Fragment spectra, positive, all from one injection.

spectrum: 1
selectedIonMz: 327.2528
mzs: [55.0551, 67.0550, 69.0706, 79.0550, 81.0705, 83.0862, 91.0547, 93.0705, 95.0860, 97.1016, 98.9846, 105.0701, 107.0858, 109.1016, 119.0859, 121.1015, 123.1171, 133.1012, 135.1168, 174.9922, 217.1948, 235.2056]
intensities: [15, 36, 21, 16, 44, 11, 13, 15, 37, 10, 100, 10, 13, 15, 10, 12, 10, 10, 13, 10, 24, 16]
assignment: ["C4H7+", "C5H7+", "C5H9+", "C6H7+", "C6H9+", "C6H11+", "C7H7+", "C7H9+", "C7H11+", "C7H13+", null, "C8H9+", "C8H11+", "C8H13+", "C9H11+", "C9H13+", "C9H15+", "C10H13+", "C10H15+", null, "C16H25+", "C16H27O+ loss of C3H8O3"]
ID: The ion is C19H35O4+. Collision energy 27.5.

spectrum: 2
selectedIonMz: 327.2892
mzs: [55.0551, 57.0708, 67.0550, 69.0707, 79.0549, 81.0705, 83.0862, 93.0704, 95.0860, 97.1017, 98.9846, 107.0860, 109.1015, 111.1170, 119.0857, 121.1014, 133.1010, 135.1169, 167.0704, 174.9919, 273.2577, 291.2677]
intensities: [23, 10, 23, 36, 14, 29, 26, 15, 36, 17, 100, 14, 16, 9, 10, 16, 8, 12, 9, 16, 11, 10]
assignment: ["C4H7+", "C4H9+", "C5H7+", "C5H9+", "C6H7+", "C6H9+", "C6H11+", "C7H9+", "C7H11+", "C7H13+", null, "C8H11+", "C8H13+", "C8H15+", "C9H11+", "C9H13+", "C10H13+", "C10H15+", null, null, "C20H33+ loss of 3 H2O", "C20H35O+ loss of 2 H2O"]
ID: Likely formula C20H38O3 ([M+H]+, ion C20H39O3+). Collision energy 27.5.

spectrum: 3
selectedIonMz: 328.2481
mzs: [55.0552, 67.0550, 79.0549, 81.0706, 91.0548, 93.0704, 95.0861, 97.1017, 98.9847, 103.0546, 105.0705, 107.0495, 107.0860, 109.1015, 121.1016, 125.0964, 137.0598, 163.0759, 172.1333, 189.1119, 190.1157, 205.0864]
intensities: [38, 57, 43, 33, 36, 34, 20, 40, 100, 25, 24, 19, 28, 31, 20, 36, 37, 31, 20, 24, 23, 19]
assignment: ["C4H7+", "C5H7+", "C6H7+", "C6H9+", "C7H7+", "C7H9+", "C7H11+", "C7H13+", null, "C8H7+", "C8H9+", "C7H7O+", "C8H11+", "C8H13+", "C9H13+", "C8H13O+", "C8H9O2+", "C10H11O2+", "C9H18NO2+", "C9H17O4+", null, null]
ID: Ion formula probably C18H34NO4+. Collision energy 27.5.

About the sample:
Study organism: Callistemon rigidus
Instrument: Q Exactive
Study: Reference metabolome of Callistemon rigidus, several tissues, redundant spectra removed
